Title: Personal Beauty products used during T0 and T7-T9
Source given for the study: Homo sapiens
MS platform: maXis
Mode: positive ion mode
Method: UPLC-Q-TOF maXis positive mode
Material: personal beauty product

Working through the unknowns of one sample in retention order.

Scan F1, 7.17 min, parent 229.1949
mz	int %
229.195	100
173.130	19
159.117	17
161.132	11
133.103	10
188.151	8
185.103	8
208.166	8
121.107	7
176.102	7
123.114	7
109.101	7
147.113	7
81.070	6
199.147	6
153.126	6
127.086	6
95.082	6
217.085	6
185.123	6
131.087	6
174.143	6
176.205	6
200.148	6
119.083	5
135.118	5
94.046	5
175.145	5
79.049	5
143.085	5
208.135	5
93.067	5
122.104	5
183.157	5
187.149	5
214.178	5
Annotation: Tentative composition C17H25+.

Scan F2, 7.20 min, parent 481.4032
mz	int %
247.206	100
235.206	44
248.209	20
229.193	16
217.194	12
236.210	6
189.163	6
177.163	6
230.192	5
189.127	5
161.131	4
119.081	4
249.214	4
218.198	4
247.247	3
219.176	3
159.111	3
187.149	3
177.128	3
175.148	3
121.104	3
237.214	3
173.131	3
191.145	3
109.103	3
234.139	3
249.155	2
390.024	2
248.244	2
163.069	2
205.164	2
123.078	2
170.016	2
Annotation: Formula candidates: C28H53N2O4+, score 0.09.

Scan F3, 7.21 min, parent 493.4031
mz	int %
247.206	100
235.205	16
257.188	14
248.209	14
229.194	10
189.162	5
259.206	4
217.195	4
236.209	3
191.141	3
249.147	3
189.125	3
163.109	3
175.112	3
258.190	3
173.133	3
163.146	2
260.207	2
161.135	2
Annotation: The ion at 247.206 would be the monomer if this is a proton-bound dimer. Formula candidates: C32H54NaO2+, score 0.10.
